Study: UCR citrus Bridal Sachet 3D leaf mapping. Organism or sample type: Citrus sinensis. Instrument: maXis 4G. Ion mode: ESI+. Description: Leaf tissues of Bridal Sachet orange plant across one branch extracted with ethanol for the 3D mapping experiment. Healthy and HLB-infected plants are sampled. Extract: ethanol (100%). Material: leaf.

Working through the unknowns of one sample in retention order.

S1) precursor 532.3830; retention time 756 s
89.059 [15.8%]  121.063 [4.9%] [C8H9O+]  133.085 [13.8%]  147.080 [5.6%] [C10H11O+]  165.090 [8.4%] [C10H13O2+]  177.110 [5.8%]  209.116 [3.8%] [C12H17O3+]  221.137 [3.4%]
233.188 [19.2%] [C16H25O+]  234.191 [4.7%]  277.215 [15.7%] [C18H29O2+]  278.219 [4.3%]  321.242 [3.2%]  403.230 [15.7%] [C20H35O8+]  515.356 [68.0%] [C28H51O8+ (NH3 lost)]  516.361 [23.5%]
532.383 [100.0%] [C28H54NO8+ precursor]
Annotation?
Likely CC(C)(C)CC(C)(C)c1ccc(OCCOCCOCCOCCOCCOCCOCCO)cc1 (C28H50O8, [M+NH4]+). Class: Benzene and substituted derivatives. (p = 0.76).
Structure candidates for C28H50O8 [M+NH4]+, most likely first: CC(C)(C)CC(C)(C)c1ccc(OCCOCCOCCOCCOCCOCCOCCO)cc1 (76%); CCCCCC(C)(C)c1ccc(OCCOCCOCCOCCOCCOCCOCCO)cc1 (4%); other (20%)

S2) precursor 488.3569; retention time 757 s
89.059 [12.3%]  121.063 [17.0%] [C8H9O+]  133.086 [13.4%]  147.079 [5.9%] [C10H11O+]  165.091 [7.8%] [C10H13O2+]  177.112 [6.1%]  233.187 [14.8%] [C16H25O+]  277.216 [11.9%]
278.220 [5.8%]  359.205 [36.7%] [C18H31O7+]  360.209 [7.3%]  471.330 [100.0%] [C26H47O7+ (NH3 lost)]  472.336 [23.9%]  473.335 [6.2%]  488.357 [77.7%] [C26H50NO7+ precursor]
Which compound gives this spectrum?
Likely CC(C)(C)CC(C)(C)c1ccc(OCCOCCOCCOCCOCCOCCO)cc1 (C26H46O7, [M+NH4]+). Class: Benzene and substituted derivatives. (p = 0.76).
Structure candidates for C26H46O7 [M+NH4]+, most likely first: CC(C)(C)CC(C)(C)c1ccc(OCCOCCOCCOCCOCCOCCO)cc1 (76%); other (24%)

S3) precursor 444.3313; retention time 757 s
89.058 [8.3%]  121.063 [10.8%] [C8H9O+]  133.086 [10.7%]  147.079 [5.8%] [C10H11O+]  165.088 [7.2%]  177.110 [6.4%]  233.189 [6.1%] [C16H25O+]  277.214 [6.5%]
315.179 [62.8%] [C16H27O6+]  316.180 [5.4%]  427.304 [100.0%] [C24H43O6+ (NH3 lost)]  428.309 [16.5%]  444.330 [31.2%] [C24H46NO6+ precursor]
Annotation?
Likely CC(C)(C)CC(C)(C)c1ccc(OCCOCCOCCOCCOCCO)cc1 (C24H42O6, [M+NH4]+). Class: Benzene and substituted derivatives. (p = 0.75).
Structure candidates for C24H42O6 [M+NH4]+, most likely first: CC(C)(C)CC(C)(C)c1ccc(OCCOCCOCCOCCOCCO)cc1 (75%); CCCCCC(C)(C)c1ccc(OCCOCCOCCOCCOCCO)cc1 (5%); other (20%)

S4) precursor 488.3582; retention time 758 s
89.060 [11.4%]  121.064 [10.3%] [C8H9O+]  133.085 [15.7%]  147.079 [5.9%] [C10H11O+]  165.091 [11.4%] [C10H13O2+]  177.112 [5.5%]  233.189 [12.8%] [C16H25O+]  234.191 [4.4%]
277.216 [16.9%]  359.206 [32.4%] [C18H31O7+]  360.208 [6.8%]  471.331 [100.0%] [C26H47O7+ (NH3 lost)]  472.335 [32.5%]  473.342 [4.2%]  488.357 [72.6%] [C26H50NO7+ precursor]
What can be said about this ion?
Likely CC(C)(C)CC(C)(C)c1ccc(OCCOCCOCCOCCOCCOCCO)cc1 (C26H46O7, [M+NH4]+). Class: Benzene and substituted derivatives. (p = 0.76).
Structure candidates for C26H46O7 [M+NH4]+, most likely first: CC(C)(C)CC(C)(C)c1ccc(OCCOCCOCCOCCOCCOCCO)cc1 (76%); other (24%)

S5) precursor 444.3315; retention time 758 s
89.061 [11.0%]  121.065 [17.9%] [C8H9O+]  133.083 [9.2%]  165.090 [13.5%] [C10H13O2+]  177.110 [5.0%]  209.115 [6.2%] [C12H17O3+]  227.128 [5.2%] [C12H19O4+]  233.189 [17.0%] [C16H25O+]
277.215 [9.6%]  315.180 [66.4%] [C16H27O6+]  316.186 [13.4%]  427.306 [100.0%] [C24H43O6+ (NH3 lost)]  428.312 [16.9%]  444.330 [30.3%]
What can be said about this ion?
Likely CC(C)(C)CC(C)(C)c1ccc(OCCOCCOCCOCCOCCO)cc1 (C24H42O6, [M+NH4]+). Class: Benzene and substituted derivatives. (p = 0.75).
Structure candidates for C24H42O6 [M+NH4]+, most likely first: CC(C)(C)CC(C)(C)c1ccc(OCCOCCOCCOCCOCCO)cc1 (75%); CCCCCC(C)(C)c1ccc(OCCOCCOCCOCCOCCO)cc1 (5%); other (20%)

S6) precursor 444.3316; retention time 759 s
89.059 [10.4%]  121.063 [11.0%]  133.085 [6.5%]  147.080 [4.0%] [C10H11O+]  165.087 [6.7%]  233.187 [11.9%] [C16H25O+]  277.213 [11.8%]  315.178 [73.9%] [C16H27O6+]
316.182 [8.1%]  427.304 [100.0%] [C24H43O6+ (NH3 lost)]  428.308 [19.1%]  444.328 [27.8%] [C24H46NO6+ precursor]
Identity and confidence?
Likely CC(C)(C)CC(C)(C)c1ccc(OCCOCCOCCOCCOCCO)cc1 (C24H42O6, [M+NH4]+). Class: Benzene and substituted derivatives. (p = 0.75).
Structure candidates for C24H42O6 [M+NH4]+, most likely first: CC(C)(C)CC(C)(C)c1ccc(OCCOCCOCCOCCOCCO)cc1 (75%); CCCCCC(C)(C)c1ccc(OCCOCCOCCOCCOCCO)cc1 (5%); other (20%)

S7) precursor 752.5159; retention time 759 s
89.059 [11.4%] [C4H9O2+]  119.084 [1.3%] [C9H11+]  121.065 [3.6%] [C8H9O+]  133.085 [13.3%] [C6H13O3+]  134.088 [2.6%]  135.049 [1.4%]  135.085 [1.4%]  147.082 [5.9%]
150.066 [2.0%]  151.098 [1.4%]  163.106 [2.2%]  165.089 [4.1%]  177.108 [4.3%]  209.121 [1.9%]  211.126 [1.3%]  221.135 [1.4%]
233.188 [31.7%] [C16H25O+]  234.193 [4.8%]  255.159 [1.5%] [C14H23O4+]  259.206 [1.5%] [C18H27O+]  271.148 [1.5%] [C21H19+]  277.215 [15.6%] [C18H29O2+]  278.221 [4.2%]  321.235 [2.2%]
391.186 [1.3%] [C25H27O4+]  435.225 [1.6%]  479.242 [1.8%]  581.362 [2.3%]  589.469 [1.7%] [C33H65O8+]  623.369 [2.0%]  628.459 [1.4%] [C31H66NO11+]  685.374 [1.9%]
735.489 [12.6%] [C38H71O13+ (NH3 lost)]  736.497 [5.7%]  737.489 [3.6%]  752.514 [100.0%] [C38H74NO13+ precursor]
Which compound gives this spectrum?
Tentatively CC(C)(C)CC(C)(C)c1ccc(OCCOCCOCCOCCOCCOCCOCCOCCOCCOCCOCCOCCO)cc1 or a related isomer (C38H70O13, [M+NH4]+). (p = 0.52).
Structure candidates for C38H70O13 [M+NH4]+, most likely first: CC(C)(C)CC(C)(C)c1ccc(OCCOCCOCCOCCOCCOCCOCCOCCOCCOCCOCCOCCO)cc1 (47%); CCCCCCCCc1ccc(OCCOCCOCCOCCOCCOCCOCCOCCOCCOCCOCCOCCO)cc1 (12%); other (41%)

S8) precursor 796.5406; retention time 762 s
89.058 [6.8%]  121.062 [5.2%]  131.067 [2.1%]  133.086 [21.8%] [C6H13O3+]  147.079 [3.8%] [C10H11O+]  149.092 [2.3%]  155.064 [2.3%]  163.109 [5.0%]
165.092 [2.1%] [C10H13O2+]  167.111 [1.8%]  171.063 [1.8%]  175.095 [2.7%] [C8H15O4+]  177.112 [8.9%] [C8H17O4+]  183.099 [2.1%]  191.104 [2.3%] [C12H15O2+]  199.091 [2.7%]
215.075 [2.4%] [C6H15O8+]  221.138 [1.6%] [C10H21O5+]  233.190 [15.0%] [C16H25O+]  259.211 [1.9%]  265.158 [1.8%] [C19H21O+]  271.147 [2.2%] [C21H19+]  277.212 [17.0%]  278.228 [1.7%]
321.246 [2.2%]  327.207 [1.7%] [C25H27+]  463.239 [1.7%] [C18H39O13+]  479.244 [5.4%] [C22H39O11+]  551.307 [2.3%] [C26H47O12+]  625.389 [4.8%]  626.411 [3.5%] [C30H60NO12+]  669.411 [2.1%]
779.517 [17.0%] [C40H75O14+ (NH3 lost)]  780.515 [6.7%]  781.530 [3.3%]  796.541 [100.0%] [C40H78NO14+ precursor]
What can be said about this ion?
Tentatively Triton X-100.13, CC(C)(C)CC(C)(C)c1ccc(OCCOCCOCCOCCOCCOCCOCCOCCOCCOCCOCCOCCOCCO)cc1 or a related isomer (C40H74O14, [M+NH4]+). (p = 0.52).
Structure candidates for C40H74O14 [M+NH4]+, most likely first: Triton X-100.13, CC(C)(C)CC(C)(C)c1ccc(OCCOCCOCCOCCOCCOCCOCCOCCOCCOCCOCCOCCOCCO)cc1 (50%); CCCCCCCCc1ccc(OCCOCCOCCOCCOCCOCCOCCOCCOCCOCCOCCOCCOCCO)cc1 (11%); other (39%)

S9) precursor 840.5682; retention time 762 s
87.043 [3.8%] [C4H7O2+]  89.059 [10.3%] [C4H9O2+]  121.063 [3.3%] [C8H9O+]  133.086 [6.2%] [C6H13O3+]  147.078 [3.3%]  149.095 [2.7%] [C10H13O+]  165.095 [2.6%]  173.102 [1.7%]
175.100 [2.9%]  177.112 [5.3%] [C8H17O4+]  178.123 [3.1%] [C11H16NO+]  185.116 [1.8%] [C10H17O3+]  216.107 [2.1%]  227.127 [1.9%] [C12H19O4+]  233.188 [15.8%] [C16H25O+]  244.162 [2.1%]
277.215 [9.7%] [C18H29O2+]  278.216 [2.1%]  397.236 [1.8%] [C25H33O4+]  419.231 [1.8%]  585.390 [2.1%]  591.450 [1.8%]  611.334 [2.1%]  613.477 [2.5%] [C39H65O5+]
641.340 [1.8%] [C29H53O15+]  647.467 [2.0%] [C35H67O10+]  669.412 [17.2%]  670.420 [7.7%]  671.417 [2.7%]  757.469 [2.0%]  773.429 [2.3%]  779.460 [2.6%]
823.535 [8.1%] [C42H79O15+ (NH3 lost)]  824.535 [6.8%] [C41H78NO15+ (CH4 lost)]  825.551 [1.8%]  840.565 [100.0%] [C42H82NO15+ precursor]
Identity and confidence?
The ion is C42H82NO15+. A better scan would help confirm this. (p = 0.92)

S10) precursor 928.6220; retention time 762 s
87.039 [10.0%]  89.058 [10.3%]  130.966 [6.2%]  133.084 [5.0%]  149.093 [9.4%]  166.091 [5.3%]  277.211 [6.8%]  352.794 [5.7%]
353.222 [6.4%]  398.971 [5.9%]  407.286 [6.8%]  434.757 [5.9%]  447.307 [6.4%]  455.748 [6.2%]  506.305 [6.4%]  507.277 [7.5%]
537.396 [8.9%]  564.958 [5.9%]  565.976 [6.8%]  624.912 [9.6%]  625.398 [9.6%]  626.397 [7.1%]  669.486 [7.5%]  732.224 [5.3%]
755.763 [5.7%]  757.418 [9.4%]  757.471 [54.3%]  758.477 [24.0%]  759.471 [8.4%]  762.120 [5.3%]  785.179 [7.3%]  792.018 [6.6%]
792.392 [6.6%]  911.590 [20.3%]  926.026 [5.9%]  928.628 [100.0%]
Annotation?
Neutral losses: NH3 to 911.590. Fragments with one fitting formula: 89.058 C4H9O2+. Possible markers: 89.058 (polyethylene glycol unit). No confident formula. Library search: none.

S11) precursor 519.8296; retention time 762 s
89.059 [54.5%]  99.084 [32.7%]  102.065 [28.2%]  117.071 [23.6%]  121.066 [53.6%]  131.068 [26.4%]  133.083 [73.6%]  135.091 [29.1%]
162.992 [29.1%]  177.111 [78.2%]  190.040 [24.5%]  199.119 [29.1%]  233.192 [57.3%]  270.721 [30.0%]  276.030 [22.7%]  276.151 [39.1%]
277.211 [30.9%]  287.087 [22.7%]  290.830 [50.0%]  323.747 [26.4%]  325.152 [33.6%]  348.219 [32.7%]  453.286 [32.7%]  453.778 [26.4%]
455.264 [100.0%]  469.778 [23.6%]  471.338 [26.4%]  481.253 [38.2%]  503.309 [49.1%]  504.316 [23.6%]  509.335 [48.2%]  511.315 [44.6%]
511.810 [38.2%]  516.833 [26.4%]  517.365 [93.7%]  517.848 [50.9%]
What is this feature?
Fragments with one fitting formula: 102.065 C3H8N3O+, 89.059 C4H9O2+. Possible markers: 89.059 (polyethylene glycol unit). No confident formula. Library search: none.

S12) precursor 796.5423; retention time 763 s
87.044 [3.0%] [C4H7O2+]  89.060 [10.7%] [C4H9O2+]  91.057 [1.6%]  121.063 [4.3%] [C8H9O+]  122.065 [1.5%]  131.070 [2.0%] [C6H11O3+]  133.084 [9.2%] [C6H13O3+]  147.078 [4.2%]
165.090 [1.2%] [C10H13O2+]  175.095 [1.7%] [C8H15O4+]  177.109 [4.1%]  191.101 [1.5%]  209.112 [1.7%]  213.103 [1.2%]  221.139 [1.4%] [C10H21O5+]  233.187 [13.5%]
243.115 [2.4%] [C19H15+]  255.157 [1.6%] [C14H23O4+]  260.202 [1.4%] [C17H26NO+]  262.109 [1.9%] [C14H16NO4+]  277.215 [9.0%] [C18H29O2+]  278.217 [3.4%]  279.157 [1.7%] [C16H23O4+]  287.143 [2.4%] [C21H19O+]
292.220 [1.4%]  435.229 [1.4%] [C31H31O2+]  441.262 [1.5%]  552.321 [1.5%]  625.395 [8.9%]  626.379 [1.2%]  669.423 [2.2%]  729.404 [1.5%]
779.513 [14.2%] [C40H75O14+ (NH3 lost)]  780.518 [5.6%]  794.527 [1.7%]  796.542 [100.0%] [C40H78NO14+ precursor]
Annotation?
Tentatively Triton X-100.13, CC(C)(C)CC(C)(C)c1ccc(OCCOCCOCCOCCOCCOCCOCCOCCOCCOCCOCCOCCOCCO)cc1 or a related isomer (C40H74O14, [M+NH4]+). (p = 0.52).
Structure candidates for C40H74O14 [M+NH4]+, most likely first: Triton X-100.13, CC(C)(C)CC(C)(C)c1ccc(OCCOCCOCCOCCOCCOCCOCCOCCOCCOCCOCCOCCOCCO)cc1 (49%); CCCCCCCCc1ccc(OCCOCCOCCOCCOCCOCCOCCOCCOCCOCCOCCOCCOCCO)cc1 (11%); other (40%)

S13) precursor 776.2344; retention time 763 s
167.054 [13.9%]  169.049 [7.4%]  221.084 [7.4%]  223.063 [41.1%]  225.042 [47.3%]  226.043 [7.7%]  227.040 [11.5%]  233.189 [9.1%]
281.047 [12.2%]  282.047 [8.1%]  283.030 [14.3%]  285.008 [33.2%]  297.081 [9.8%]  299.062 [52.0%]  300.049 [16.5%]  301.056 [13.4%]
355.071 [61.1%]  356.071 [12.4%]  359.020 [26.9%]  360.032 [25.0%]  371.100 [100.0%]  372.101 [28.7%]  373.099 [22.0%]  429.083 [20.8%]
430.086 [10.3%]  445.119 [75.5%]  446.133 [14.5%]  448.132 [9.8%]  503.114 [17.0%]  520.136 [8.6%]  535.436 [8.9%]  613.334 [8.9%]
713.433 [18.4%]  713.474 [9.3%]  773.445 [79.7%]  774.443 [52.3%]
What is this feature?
Reads as siloxane background ion. A better scan would help confirm this. (p = 0.93)

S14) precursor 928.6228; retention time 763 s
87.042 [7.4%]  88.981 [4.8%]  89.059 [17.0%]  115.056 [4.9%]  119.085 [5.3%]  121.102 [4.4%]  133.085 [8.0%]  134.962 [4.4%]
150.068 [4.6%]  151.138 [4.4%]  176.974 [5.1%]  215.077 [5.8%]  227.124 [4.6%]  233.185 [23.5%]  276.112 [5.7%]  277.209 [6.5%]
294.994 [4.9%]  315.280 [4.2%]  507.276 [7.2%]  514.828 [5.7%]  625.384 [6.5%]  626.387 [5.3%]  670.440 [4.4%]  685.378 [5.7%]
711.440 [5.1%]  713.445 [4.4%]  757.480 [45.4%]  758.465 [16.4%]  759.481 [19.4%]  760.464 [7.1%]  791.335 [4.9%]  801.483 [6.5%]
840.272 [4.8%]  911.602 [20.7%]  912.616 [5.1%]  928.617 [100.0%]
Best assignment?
Fragments with one fitting formula: 121.102 C9H13+, 119.085 C9H11+, 89.059 C4H9O2+. Possible markers: 89.059 (polyethylene glycol unit). No confident formula. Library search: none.

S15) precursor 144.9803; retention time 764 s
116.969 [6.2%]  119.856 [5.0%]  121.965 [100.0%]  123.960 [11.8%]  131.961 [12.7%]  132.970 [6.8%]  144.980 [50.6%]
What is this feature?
Reads as inorganic or metal-containing ion. A better scan would help confirm this. (p = 0.75)

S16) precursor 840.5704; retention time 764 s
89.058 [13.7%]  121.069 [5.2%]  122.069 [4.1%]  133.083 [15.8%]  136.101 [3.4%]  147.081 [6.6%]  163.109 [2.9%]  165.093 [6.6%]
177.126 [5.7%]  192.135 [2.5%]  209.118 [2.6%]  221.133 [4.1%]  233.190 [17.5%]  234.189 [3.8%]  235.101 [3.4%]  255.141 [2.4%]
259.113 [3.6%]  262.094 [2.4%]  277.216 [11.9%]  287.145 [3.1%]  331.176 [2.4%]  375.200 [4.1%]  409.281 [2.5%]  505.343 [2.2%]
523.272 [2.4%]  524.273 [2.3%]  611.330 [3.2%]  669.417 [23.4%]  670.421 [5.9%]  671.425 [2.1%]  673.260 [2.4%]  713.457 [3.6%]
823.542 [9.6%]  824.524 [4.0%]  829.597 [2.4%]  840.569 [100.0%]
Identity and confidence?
The ion is C42H82NO15+. A better scan would help confirm this.
